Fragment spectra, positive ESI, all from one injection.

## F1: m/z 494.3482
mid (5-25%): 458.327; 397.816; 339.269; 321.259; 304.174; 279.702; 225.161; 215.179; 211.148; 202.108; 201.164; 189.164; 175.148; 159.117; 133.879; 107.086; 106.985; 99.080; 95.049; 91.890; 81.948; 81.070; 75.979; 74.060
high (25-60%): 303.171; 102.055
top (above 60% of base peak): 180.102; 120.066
Tentatively Thr-UDCA, CC(O)C(NC(=O)CCC(C)C1CCC2C3C(O)CC4CC(O)CCC4(C)C3CCC12C)C(=O)O or a related isomer (C28H47NO6, [M+H]+). Likely class: Steroids and steroid derivatives. Eluted at 235 s.
Possible structures for C28H47NO6 [M+H]+ (probability): Thr-DCA, CC(O)C(NC(=O)CCC(C)C1CCC2C3CCC4CC(O)CCC4(C)C3CC(O)C12C)C(=O)O (0.05); Thr-UDCA, CC(O)C(NC(=O)CCC(C)C1CCC2C3C(O)CC4CC(O)CCC4(C)C3CCC12C)C(=O)O (0.05); CC(CCC(=O)NC(CCO)C(=O)O)C1CCC2C3C(O)CC4CC(O)CCC4(C)C3CCC12C (in silico) (0.04); CC(CCC(=O)NC(CCO)C(=O)O)C1CCC2C3CCC4CC(O)CCC4(C)C3CC(O)C12C (in silico) (0.04); not listed (0.82)
Annotated peaks: 458.327 = C28H44NO4+ (loss of 2 H2O); 215.179 = C16H23+; 211.148 = C16H19+; 202.108 = C9H16NO4+; 201.164 = C15H21+; 189.164 = C14H21+; 180.102 = C10H14NO2+; 175.148 = C13H19+; 159.117 = C12H15+; 120.066 = C4H10NO3+; 107.086 = C8H11+; 102.055 = C4H8NO2+; 99.080 = C6H11O+; 95.049 = C6H7O+; 81.070 = C6H9+; 74.060 = C3H8NO+

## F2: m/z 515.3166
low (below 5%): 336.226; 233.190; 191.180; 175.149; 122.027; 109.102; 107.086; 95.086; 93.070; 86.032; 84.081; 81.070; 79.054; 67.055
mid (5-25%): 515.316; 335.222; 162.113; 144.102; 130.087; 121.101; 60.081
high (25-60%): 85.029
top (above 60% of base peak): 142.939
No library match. No confident formula. Fragments with one fitting formula: 162.113 C7H16NO3+, 144.102 C7H14NO2+, 130.087 C6H12NO2+, 121.101 C9H13+, 85.029 C4H5O2+, 60.081 C3H10N+. Possible markers: 85.029 (the acylcarnitine marker). Eluted at 235 s.

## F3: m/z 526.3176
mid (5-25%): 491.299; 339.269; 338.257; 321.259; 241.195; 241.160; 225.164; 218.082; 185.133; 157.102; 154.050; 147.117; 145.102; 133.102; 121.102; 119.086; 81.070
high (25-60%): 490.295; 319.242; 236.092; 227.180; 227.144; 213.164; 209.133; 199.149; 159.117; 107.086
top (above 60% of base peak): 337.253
Tentative composition C31H44NO6+. Eluted at 239 s.
Annotated peaks: 490.295 = C31H40NO4+ (loss of 2 H2O); 339.269 = C24H35O+ (loss of C7H9NO5); 337.253 = C24H33O+ (loss of C7H11NO5); 321.259 = C24H33+; 319.242 = C24H31+; 241.195 = C18H25+; 241.160 = C17H21O+; 236.092 = C12H14NO4+; 227.180 = C17H23+; 227.144 = C16H19O+; 225.164 = C17H21+; 218.082 = C12H12NO3+; 213.164 = C16H21+; 209.133 = C16H17+; 199.149 = C15H19+; 185.133 = C14H17+; 159.117 = C12H15+; 157.102 = C12H13+; 154.050 = C7H8NO3+; 147.117 = C11H15+; 145.102 = C11H13+; 133.102 = C10H13+; 121.102 = C9H13+; 119.086 = C9H11+; 107.086 = C8H11+; 81.070 = C6H9+

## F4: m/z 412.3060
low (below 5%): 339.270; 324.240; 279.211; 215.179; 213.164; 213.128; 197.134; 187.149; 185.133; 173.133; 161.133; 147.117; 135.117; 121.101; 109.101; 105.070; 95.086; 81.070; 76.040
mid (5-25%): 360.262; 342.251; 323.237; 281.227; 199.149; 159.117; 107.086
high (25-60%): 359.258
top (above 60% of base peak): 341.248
[M+NH4]+ of C23H38O5; best candidate, uncertain: Norcholic acid, CC(CC(=O)O)C1CCC2C3C(O)CC4CC(O)CCC4(C)C3CC(O)C12C. Likely class: Steroids and steroid derivatives. Eluted at 239 s.
Possible structures for C23H38O5 [M+NH4]+ (probability): Norcholic acid, CC(CC(=O)O)C1CCC2C3C(O)CC4CC(O)CCC4(C)C3CC(O)C12C (0.53); CC(CCC(=O)O)C1CCC2C1C(O)CC1C2C(O)CC2CC(O)CCC21C (0.08); CC(CCC(=O)O)C1CCC2C3C(O)CC4CC(O)CCC4C3CC(O)C12C (0.05); Noravicholic acid, CC(CC(=O)O)C1C(O)CC2C3C(O)CC4CC(O)CCC4(C)C3CCC21C (0.04); CC(CCC(=O)O)C1C(O)CC2C1CCC1C2C(O)CC2CC(O)CCC21C (0.04); not listed (0.26)
Annotated peaks: 359.258 = C23H35O3+ (loss of 2 H2O + NH3); 341.248 = C23H33O2+ (loss of H9NO3); 323.237 = C23H31O+ (loss of H11NO4); 281.227 = C21H29+ (loss of C2H13NO5); 213.164 = C16H21+ (loss of C7H21NO5); 199.149 = C15H19+; 159.117 = C12H15+; 107.086 = C8H11+

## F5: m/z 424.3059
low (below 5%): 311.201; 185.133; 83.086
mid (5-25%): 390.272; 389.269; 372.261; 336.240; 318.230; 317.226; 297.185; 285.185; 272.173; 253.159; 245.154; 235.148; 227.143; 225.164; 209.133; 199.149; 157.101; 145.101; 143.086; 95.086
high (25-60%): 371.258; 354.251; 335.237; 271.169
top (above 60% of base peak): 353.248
[M+NH4]+ of C24H38O5; best candidate, uncertain: 7-Ketodeoxycholic acid, CC(CCC(=O)O)C1CCC2C3C(=O)CC4CC(O)CCC4(C)C3CC(O)C12C. Likely class: Steroids and steroid derivatives. Eluted at 240 s.
Possible structures for C24H38O5 [M+NH4]+ (probability): 7-Ketodeoxycholic acid, CC(CCC(=O)O)C1CCC2C3C(=O)CC4CC(O)CCC4(C)C3CC(O)C12C (0.67); not listed (0.33)
Annotated peaks: 389.269 = C24H37O4+ (loss of H2O + NH3); 371.258 = C24H35O3+ (loss of 2 H2O + NH3); 353.248 = C24H33O2+ (loss of H9NO3); 335.237 = C24H31O+ (loss of H11NO4); 311.201 = C21H27O2+ (loss of C3H15NO3); 227.143 = C16H19O+ (loss of C8H23NO4); 225.164 = C17H21+ (loss of C7H21NO5); 209.133 = C16H17+; 199.149 = C15H19+; 185.133 = C14H17+; 157.101 = C12H13+; 145.101 = C11H13+; 143.086 = C11H11+; 95.086 = C7H11+; 83.086 = C6H11+

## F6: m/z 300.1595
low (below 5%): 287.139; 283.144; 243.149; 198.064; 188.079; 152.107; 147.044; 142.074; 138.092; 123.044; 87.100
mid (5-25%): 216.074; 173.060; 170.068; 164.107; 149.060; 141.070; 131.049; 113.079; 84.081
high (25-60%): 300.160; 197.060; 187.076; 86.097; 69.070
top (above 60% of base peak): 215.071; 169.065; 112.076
[M+H]+ of C18H21NO3; best candidate, uncertain: O=C(C=CC=CC=Cc1ccc(O)c(O)c1)N1CCCCC1. Eluted at 240 s.
Possible structures for C18H21NO3 [M+H]+ (probability): O=C(C=CC=CC=Cc1ccc(O)c(O)c1)N1CCCCC1 (0.56); not listed (0.44)
Annotated peaks: 300.160 = C18H22NO3+ (precursor); 215.071 = C13H11O3+ (loss of C5H11N); 197.060 = C13H9O2+ (loss of C5H13NO); 187.076 = C12H11O2+ (loss of C6H11NO); 173.060 = C11H9O2+ (loss of C7H13NO); 169.065 = C12H9O+ (loss of C6H13NO2); 164.107 = C10H14NO+ (loss of C8H8O2); 149.060 = C9H9O2+ (loss of C9H13NO); 141.070 = C11H9+ (loss of C7H13NO3); 138.092 = C8H12NO+ (loss of C10H10O2); 131.049 = C9H7O+ (loss of C9H15NO2); 112.076 = C6H10NO+ (loss of C12H12O2); 86.097 = C5H12N+; 84.081 = C5H10N+; 69.070 = C5H9+

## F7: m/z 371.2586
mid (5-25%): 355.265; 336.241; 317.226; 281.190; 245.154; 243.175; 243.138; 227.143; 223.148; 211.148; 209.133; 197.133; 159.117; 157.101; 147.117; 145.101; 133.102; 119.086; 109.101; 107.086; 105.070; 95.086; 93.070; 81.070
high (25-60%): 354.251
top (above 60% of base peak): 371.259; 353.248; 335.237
Ion C24H35O3+, likely [M+H-2H2O]+ of C24H38O5; structure open. Likely class: Steroids and steroid derivatives. Eluted at 241 s.
Possible structures for C24H38O5 [M+H-2H2O]+ (probability): CC(CCC(=O)O)C1CCC2C3C(=CC(O)C12C)C1(C)CCC(O)CC1CC3O (0.12); CC(CCC(=O)O)C1CCC2C3C(=O)C(O)C4CC(O)CCC4(C)C3CCC12C (0.10); CC(CCC(=O)O)C1CCC2C3C(O)C=C4CC(O)CCC4(C)C3C(O)CC12C (0.03); not listed (0.75)
Annotated peaks: 371.259 = C24H35O3+ (precursor); 353.248 = C24H33O2+ (loss of H2O); 335.237 = C24H31O+ (loss of 2 H2O); 317.226 = C24H29+ (loss of 3 H2O); 281.190 = C20H25O+ (loss of C4H10O2); 245.154 = C16H21O2+ (loss of C8H14O); 243.175 = C17H23O+ (loss of C7H12O2); 243.138 = C16H19O2+ (loss of C8H16O); 227.143 = C16H19O+ (loss of C8H16O2); 223.148 = C17H19+ (loss of C7H16O3); 211.148 = C16H19+ (loss of C8H16O3); 209.133 = C16H17+ (loss of C8H18O3); 197.133 = C15H17+ (loss of C9H18O3); 159.117 = C12H15+; 157.101 = C12H13+; 147.117 = C11H15+; 145.101 = C11H13+; 133.102 = C10H13+; 119.086 = C9H11+; 109.101 = C8H13+; 107.086 = C8H11+; 105.070 = C8H9+; 95.086 = C7H11+; 93.070 = C7H9+; 81.070 = C6H9+

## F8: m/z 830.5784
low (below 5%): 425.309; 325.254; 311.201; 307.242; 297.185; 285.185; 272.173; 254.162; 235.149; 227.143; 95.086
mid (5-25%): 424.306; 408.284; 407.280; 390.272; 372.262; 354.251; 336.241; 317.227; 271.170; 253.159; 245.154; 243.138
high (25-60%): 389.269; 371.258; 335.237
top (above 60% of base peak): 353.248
[2M+NH4]+ of C24H38O5; best candidate, uncertain: 3-alpha-7-beta-12-keto, CC(CCC(=O)O)C1CCC2C3C(O)CC4CC(O)CCC4(C)C3CC(=O)C12C. Likely class: Steroids and steroid derivatives. This ion alone may not settle the call. Eluted at 242 s.
Annotated peaks: 424.306 = C24H42NO5+; 407.280 = C24H39O5+; 389.269 = C24H37O4+; 371.258 = C24H35O3+; 353.248 = C24H33O2+; 335.237 = C24H31O+; 317.227 = C24H29+; 307.242 = C23H31+; 285.185 = C19H25O2+; 271.170 = C18H23O2+; 253.159 = C18H21O+; 245.154 = C16H21O2+; 243.138 = C16H19O2+; 235.149 = C18H19+; 227.143 = C16H19O+

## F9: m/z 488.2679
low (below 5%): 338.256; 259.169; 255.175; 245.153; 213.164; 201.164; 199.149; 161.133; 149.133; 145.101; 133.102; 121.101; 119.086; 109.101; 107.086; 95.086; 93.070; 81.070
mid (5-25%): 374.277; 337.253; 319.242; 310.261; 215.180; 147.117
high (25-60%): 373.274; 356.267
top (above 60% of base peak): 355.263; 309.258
Ion C24H42NO7S+, likely [M+NH4]+ of C24H38O7S; structure open. Eluted at 244 s.

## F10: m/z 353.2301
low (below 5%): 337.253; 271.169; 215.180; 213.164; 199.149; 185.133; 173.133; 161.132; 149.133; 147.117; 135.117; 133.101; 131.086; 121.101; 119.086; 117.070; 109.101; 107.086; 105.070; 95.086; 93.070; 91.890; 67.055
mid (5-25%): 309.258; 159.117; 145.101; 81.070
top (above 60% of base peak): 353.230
Tentative composition C18H34NaO5+. This scan alone may not settle the call. Eluted at 246 s.
Annotated peaks: 353.230 = C18H34NaO5+ (precursor); 215.180 = C16H23+ (loss of C2H11NaO5); 213.164 = C16H21+ (loss of C2H13NaO5); 199.149 = C15H19+ (loss of C3H15NaO5); 185.133 = C14H17+ (loss of C4H17NaO5); 173.133 = C13H17+ (loss of C5H17NaO5); 161.132 = C12H17+ (loss of C6H17NaO5); 159.117 = C12H15+ (loss of C6H19NaO5); 149.133 = C11H17+; 147.117 = C11H15+; 145.101 = C11H13+; 135.117 = C10H15+; 133.101 = C10H13+; 131.086 = C10H11+; 121.101 = C9H13+; 119.086 = C9H11+; 117.070 = C9H9+; 109.101 = C8H13+; 107.086 = C8H11+; 105.070 = C8H9+; 95.086 = C7H11+; 93.070 = C7H9+; 81.070 = C6H9+; 67.055 = C5H7+

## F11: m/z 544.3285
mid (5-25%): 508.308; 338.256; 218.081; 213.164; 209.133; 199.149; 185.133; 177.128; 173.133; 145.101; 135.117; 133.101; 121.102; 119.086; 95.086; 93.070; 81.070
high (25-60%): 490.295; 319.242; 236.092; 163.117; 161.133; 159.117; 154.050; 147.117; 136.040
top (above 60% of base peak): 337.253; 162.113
Ion C31H46NO7+, likely [M+H]+ of C31H45NO7; structure open. Likely class: Steroids and steroid derivatives. Eluted at 246 s.
Possible structures for C31H45NO7 [M+H]+ (probability): CC(CCC(=O)Nc1ccc(O)c(C(=O)O)c1)C1CCC2C3C(O)CC4CC(O)CCC4(C)C3CC(O)C12C (in silico) (0.17); not listed (0.83)
Annotated peaks: 508.308 = C31H42NO5+ (loss of 2 H2O); 490.295 = C31H40NO4+ (loss of 3 H2O); 337.253 = C24H33O+; 319.242 = C24H31+; 236.092 = C12H14NO4+; 218.081 = C12H12NO3+; 213.164 = C16H21+; 209.133 = C16H17+; 199.149 = C15H19+; 185.133 = C14H17+; 177.128 = C12H17O+; 173.133 = C13H17+; 162.113 = C7H16NO3+; 161.133 = C12H17+; 159.117 = C12H15+; 154.050 = C7H8NO3+; 147.117 = C11H15+; 145.101 = C11H13+; 136.040 = C7H6NO2+; 135.117 = C10H15+; 133.101 = C10H13+; 121.102 = C9H13+; 119.086 = C9H11+; 95.086 = C7H11+; 93.070 = C7H9+; 81.070 = C6H9+

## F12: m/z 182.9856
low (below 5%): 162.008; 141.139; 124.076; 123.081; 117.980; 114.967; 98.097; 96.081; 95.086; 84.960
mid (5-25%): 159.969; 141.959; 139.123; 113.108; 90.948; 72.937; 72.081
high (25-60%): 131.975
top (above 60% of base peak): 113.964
Likely inorganic or metal-containing ion. Eluted at 246 s.

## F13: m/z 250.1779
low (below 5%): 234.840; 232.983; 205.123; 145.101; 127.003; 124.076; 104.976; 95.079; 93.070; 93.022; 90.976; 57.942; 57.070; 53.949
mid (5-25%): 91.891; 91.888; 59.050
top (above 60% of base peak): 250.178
The ion is C13H25NNaO2+. This ion alone may not settle the call. Eluted at 247 s.

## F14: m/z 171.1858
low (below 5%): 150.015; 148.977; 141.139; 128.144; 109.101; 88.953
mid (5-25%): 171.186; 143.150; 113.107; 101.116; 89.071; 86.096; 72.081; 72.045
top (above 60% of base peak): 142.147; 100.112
Ion C10H23N2+, likely [M+H]+ of C10H22N2; structure open. Eluted at 247 s.
Possible structures for C10H22N2 [M+H]+ (probability): N,N,N',N'-tetraethylethene-1,2-diamine, CCN(C=CN(CC)CC)CC (0.17); not listed (0.83)
Annotated peaks: 171.186 = C10H23N2+ (precursor); 128.144 = C8H18N+ (loss of C2H5N); 113.107 = C6H13N2+ (loss of C4H10); 100.112 = C6H14N+ (loss of C4H9N); 86.096 = C5H12N+ (loss of C5H11N); 72.081 = C4H10N+ (loss of C6H13N)

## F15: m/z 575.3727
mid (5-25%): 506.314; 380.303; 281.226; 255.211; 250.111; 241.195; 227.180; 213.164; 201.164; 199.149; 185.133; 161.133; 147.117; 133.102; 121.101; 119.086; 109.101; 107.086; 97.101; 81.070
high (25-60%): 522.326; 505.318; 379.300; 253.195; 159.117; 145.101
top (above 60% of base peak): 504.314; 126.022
Tentatively CC(CCCC(C)C1CCC2C3C(O)CC4CC(O)CCC4(C)C3CC(O)C12C)C(=O)NCCS(=O)(=O)O or a related isomer (C29H51NO7S, [M+NH4]+). Likely class: Steroids and steroid derivatives. Eluted at 248 s.
Possible structures for C29H51NO7S [M+NH4]+ (probability): CC(CCCC(C)C1CCC2C3C(O)CC4CC(O)CCC4(C)C3CC(O)C12C)C(=O)NCCS(=O)(=O)O (0.27); CC(CCCC(C)C1CCC2C3C(O)CC4CC(O)CC(O)C4(C)C3CCC12C)C(=O)NCCS(=O)(=O)O (0.03); not listed (0.70)
Annotated peaks: 522.326 = C29H48NO5S+ (loss of 2 H2O + NH3); 504.314 = C29H46NO4S+ (loss of H9NO3); 281.226 = C21H29+; 255.211 = C19H27+; 253.195 = C19H25+; 241.195 = C18H25+; 227.180 = C17H23+; 213.164 = C16H21+; 201.164 = C15H21+; 199.149 = C15H19+; 185.133 = C14H17+; 161.133 = C12H17+; 159.117 = C12H15+; 147.117 = C11H15+; 145.101 = C11H13+; 133.102 = C10H13+; 126.022 = C2H8NO3S+; 121.101 = C9H13+; 119.086 = C9H11+; 109.101 = C8H13+; 107.086 = C8H11+; 97.101 = C7H13+; 81.070 = C6H9+

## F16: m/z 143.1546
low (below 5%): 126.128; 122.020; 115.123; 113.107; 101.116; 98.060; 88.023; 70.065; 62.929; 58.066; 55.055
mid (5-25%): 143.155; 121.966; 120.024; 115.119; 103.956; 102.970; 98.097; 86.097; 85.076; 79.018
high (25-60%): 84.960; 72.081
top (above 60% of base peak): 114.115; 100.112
Ion C8H19N2+, likely [M+H]+ of C8H18N2; structure open. Eluted at 248 s.
Annotated peaks: 143.155 = C8H19N2+ (precursor); 113.107 = C6H13N2+ (loss of C2H6); 100.112 = C6H14N+ (loss of C2H5N); 98.097 = C6H12N+ (loss of C2H7N); 86.097 = C5H12N+ (loss of C3H7N); 85.076 = C4H9N2+ (loss of C4H10); 72.081 = C4H10N+ (loss of C4H9N)

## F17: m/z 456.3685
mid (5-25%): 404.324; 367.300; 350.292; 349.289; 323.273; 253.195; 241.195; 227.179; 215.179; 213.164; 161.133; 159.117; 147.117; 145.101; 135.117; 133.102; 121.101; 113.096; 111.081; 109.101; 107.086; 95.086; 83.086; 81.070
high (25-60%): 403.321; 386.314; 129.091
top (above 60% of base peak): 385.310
Tentatively CC(O)C(O)CCC(C)C1CCC2C3C(O)CC4CC(O)CCC4(C)C3CC(O)C12C or a related isomer (C26H46O5, [M+NH4]+). Likely class: Steroids and steroid derivatives. Eluted at 249 s.
Possible structures for C26H46O5 [M+NH4]+ (probability): CC(O)C(O)CCC(C)C1CCC2C3C(O)CC4CC(O)CCC4(C)C3CC(O)C12C (0.22); CC(CCC(O)CCO)C1CCC2C3C(O)CC4CC(O)CCC4(C)C3CC(O)C12C (0.13); not listed (0.65)
Annotated peaks: 403.321 = C26H43O3+ (loss of 2 H2O + NH3); 385.310 = C26H41O2+ (loss of H9NO3); 367.300 = C26H39O+ (loss of H11NO4); 323.273 = C24H35+ (loss of C2H15NO5); 241.195 = C18H25+; 227.179 = C17H23+; 215.179 = C16H23+; 213.164 = C16H21+; 161.133 = C12H17+; 159.117 = C12H15+; 147.117 = C11H15+; 145.101 = C11H13+; 135.117 = C10H15+; 133.102 = C10H13+; 129.091 = C7H13O2+; 121.101 = C9H13+; 113.096 = C7H13O+; 111.081 = C7H11O+; 109.101 = C8H13+; 107.086 = C8H11+; 95.086 = C7H11+; 83.086 = C6H11+; 81.070 = C6H9+

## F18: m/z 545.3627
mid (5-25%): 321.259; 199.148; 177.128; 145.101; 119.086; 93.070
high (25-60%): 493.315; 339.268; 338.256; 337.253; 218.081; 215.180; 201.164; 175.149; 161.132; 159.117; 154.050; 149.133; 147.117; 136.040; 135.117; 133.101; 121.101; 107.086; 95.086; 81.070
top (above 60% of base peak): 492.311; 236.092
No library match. No confident formula. Fragments with one fitting formula: 161.132 C12H17+, 159.117 C12H15+, 154.050 C7H8NO3+, 149.133 C11H17+, 147.117 C11H15+, 145.101 C11H13+, 135.117 C10H15+, 133.101 C10H13+, 121.101 C9H13+, 119.086 C9H11+, 107.086 C8H11+, 95.086 C7H11+, 93.070 C7H9+, 81.070 C6H9+. Eluted at 250 s.

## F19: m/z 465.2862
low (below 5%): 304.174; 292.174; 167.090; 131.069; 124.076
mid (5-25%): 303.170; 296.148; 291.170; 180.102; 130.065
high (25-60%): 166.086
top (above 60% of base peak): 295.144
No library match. Ranked ion formulas (unconfirmed): C27H37N4O3+, score 0.48. Fragments with one fitting formula: 130.065 C9H8N+. Possible markers: 130.065 (indole methylene). Eluted at 251 s.

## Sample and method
Sample origin: Homo sapiens
MS platform: Q Exactive
Study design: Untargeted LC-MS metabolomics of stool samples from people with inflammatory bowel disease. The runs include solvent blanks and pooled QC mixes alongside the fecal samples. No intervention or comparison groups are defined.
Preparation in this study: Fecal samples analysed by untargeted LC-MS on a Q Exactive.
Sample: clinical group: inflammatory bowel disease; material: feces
Project: IBD Stool Samples Metabolomics
